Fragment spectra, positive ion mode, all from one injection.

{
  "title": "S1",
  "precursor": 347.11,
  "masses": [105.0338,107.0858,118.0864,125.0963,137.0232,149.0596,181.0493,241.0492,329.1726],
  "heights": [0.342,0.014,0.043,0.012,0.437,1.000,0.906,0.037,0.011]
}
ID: No confident match or formula. It comes off at 4.3 min.

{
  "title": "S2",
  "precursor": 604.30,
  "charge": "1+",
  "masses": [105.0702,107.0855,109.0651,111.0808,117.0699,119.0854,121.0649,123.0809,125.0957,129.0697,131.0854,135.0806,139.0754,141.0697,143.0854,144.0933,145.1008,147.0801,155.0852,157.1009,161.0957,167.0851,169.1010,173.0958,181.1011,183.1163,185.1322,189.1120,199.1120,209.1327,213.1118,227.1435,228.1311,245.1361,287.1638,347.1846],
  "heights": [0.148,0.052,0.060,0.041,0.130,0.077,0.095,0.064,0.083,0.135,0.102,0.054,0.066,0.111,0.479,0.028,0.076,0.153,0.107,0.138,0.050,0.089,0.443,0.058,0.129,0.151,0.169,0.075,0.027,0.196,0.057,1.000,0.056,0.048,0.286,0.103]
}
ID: By mass alone: 169.1010 C13H13+, 157.1009 C12H13+, 155.0852 C12H11+, 145.1008 C11H13+, 143.0854 C11H11+, 141.0697 C11H9+, 135.0806 C9H11O+, 131.0854 C10H11+, 129.0697 C10H9+, 125.0957 C8H13O+, 123.0809 C8H11O+, 121.0649 C8H9O+, 119.0854 C9H11+, 117.0699 C9H9+, 109.0651 C7H9O+, 107.0855 C8H11+, 105.0702 C8H9+. It comes off at 4.3 min.

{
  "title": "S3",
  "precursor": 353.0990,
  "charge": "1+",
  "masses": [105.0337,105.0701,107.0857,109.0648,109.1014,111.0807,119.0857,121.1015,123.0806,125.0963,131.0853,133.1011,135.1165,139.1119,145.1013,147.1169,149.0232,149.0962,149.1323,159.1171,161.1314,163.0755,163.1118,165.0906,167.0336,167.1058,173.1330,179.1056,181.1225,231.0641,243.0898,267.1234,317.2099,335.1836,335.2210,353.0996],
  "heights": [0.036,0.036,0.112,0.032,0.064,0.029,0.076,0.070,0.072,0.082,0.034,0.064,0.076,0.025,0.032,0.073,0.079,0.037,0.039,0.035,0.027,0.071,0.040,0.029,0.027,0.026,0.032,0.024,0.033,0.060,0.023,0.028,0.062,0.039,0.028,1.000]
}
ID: By mass alone: 163.1118 C11H15O+, 159.1171 C12H15+, 149.1323 C11H17+, 149.0962 C10H13O+, 147.1169 C11H15+, 145.1013 C11H13+, 139.1119 C9H15O+, 135.1165 C10H15+, 133.1011 C10H13+, 131.0853 C10H11+, 125.0963 C8H13O+, 123.0806 C8H11O+, 121.1015 C9H13+, 119.0857 C9H11+, 111.0807 C7H11O+, 109.1014 C8H13+, 109.0648 C7H9O+, 107.0857 C8H11+, 105.0701 C8H9+. It comes off at 4.3 min.

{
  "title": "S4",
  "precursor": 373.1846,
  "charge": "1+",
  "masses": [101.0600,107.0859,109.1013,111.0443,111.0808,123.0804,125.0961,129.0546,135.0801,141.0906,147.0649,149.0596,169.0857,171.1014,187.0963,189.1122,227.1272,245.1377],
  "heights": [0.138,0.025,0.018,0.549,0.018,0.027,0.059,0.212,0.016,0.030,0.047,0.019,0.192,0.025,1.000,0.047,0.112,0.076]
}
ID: The ion at 187.0963 would be the monomer if this is a proton-bound dimer. By mass alone: 129.0546 C6H9O3+, 125.0961 C8H13O+, 111.0443 C6H7O2+, 101.0600 C5H9O2+. It comes off at 4.3 min.

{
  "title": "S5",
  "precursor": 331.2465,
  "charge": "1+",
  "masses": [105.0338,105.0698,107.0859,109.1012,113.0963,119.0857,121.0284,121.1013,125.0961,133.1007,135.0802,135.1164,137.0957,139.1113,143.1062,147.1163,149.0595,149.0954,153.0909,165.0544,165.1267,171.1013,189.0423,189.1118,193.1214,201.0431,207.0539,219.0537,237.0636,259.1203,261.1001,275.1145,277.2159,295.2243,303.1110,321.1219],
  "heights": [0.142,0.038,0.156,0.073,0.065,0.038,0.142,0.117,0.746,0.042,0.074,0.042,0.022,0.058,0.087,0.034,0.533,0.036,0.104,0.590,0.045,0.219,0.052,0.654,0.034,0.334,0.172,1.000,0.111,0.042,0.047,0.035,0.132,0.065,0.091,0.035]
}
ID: By mass alone: 171.1013 C9H15O3+, 125.0961 C8H13O+, 121.1013 C9H13+, 113.0963 C7H13O+, 109.1012 C8H13+, 107.0859 C8H11+. It comes off at 4.3 min.

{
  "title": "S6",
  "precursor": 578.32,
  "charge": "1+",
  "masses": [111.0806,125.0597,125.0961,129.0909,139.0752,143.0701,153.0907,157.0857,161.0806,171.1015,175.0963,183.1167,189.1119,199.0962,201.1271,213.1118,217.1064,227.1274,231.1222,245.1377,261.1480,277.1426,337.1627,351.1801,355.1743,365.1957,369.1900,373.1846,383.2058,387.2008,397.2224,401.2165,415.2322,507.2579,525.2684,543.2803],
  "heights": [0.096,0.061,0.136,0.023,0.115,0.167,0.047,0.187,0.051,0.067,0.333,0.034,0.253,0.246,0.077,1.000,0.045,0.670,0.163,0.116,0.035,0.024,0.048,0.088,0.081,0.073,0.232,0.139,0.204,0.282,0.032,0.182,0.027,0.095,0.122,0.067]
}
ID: By mass alone: 171.1015 C9H15O3+, 157.0857 C8H13O3+, 143.0701 C7H11O3+, 125.0961 C8H13O+, 125.0597 C7H9O2+, 111.0806 C7H11O+. It comes off at 4.3 min.

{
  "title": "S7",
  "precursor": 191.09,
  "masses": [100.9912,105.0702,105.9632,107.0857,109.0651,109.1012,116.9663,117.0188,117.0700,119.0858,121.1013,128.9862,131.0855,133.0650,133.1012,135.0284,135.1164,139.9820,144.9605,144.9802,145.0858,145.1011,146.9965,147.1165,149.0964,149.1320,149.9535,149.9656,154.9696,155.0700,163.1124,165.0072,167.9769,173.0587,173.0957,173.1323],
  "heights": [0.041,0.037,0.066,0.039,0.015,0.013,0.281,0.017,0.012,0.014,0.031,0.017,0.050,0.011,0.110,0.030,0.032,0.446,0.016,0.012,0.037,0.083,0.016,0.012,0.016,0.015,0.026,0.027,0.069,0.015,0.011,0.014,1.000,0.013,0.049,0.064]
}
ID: By mass alone: 145.1011 C11H13+, 133.1012 C10H13+, 131.0855 C10H11+. It comes off at 4.3 min.

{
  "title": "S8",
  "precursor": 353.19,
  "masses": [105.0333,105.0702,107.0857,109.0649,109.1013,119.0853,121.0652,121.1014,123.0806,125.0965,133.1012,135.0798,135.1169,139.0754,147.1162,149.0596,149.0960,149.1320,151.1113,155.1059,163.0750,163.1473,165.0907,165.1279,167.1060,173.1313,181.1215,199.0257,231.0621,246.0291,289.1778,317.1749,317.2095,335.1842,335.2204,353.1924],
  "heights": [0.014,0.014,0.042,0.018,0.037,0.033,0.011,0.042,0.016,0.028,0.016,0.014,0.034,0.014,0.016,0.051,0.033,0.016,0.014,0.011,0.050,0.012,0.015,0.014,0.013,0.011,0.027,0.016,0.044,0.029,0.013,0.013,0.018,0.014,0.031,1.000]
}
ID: By mass alone: 165.1279 C11H17O+, 163.1473 C12H19+, 149.1320 C11H17+, 149.0960 C10H13O+, 147.1162 C11H15+, 135.1169 C10H15+, 133.1012 C10H13+, 125.0965 C8H13O+, 123.0806 C8H11O+, 121.1014 C9H13+, 121.0652 C8H9O+, 119.0853 C9H11+, 109.1013 C8H13+, 109.0649 C7H9O+, 107.0857 C8H11+, 105.0702 C8H9+. It comes off at 4.3 min.

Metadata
Organisms in the study include: Homo sapiens, Felis catus
MS platform: qExactive
Sample: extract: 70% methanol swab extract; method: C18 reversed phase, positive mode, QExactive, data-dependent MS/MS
Dataset: Fermentation Festival Samples GNPS
Repository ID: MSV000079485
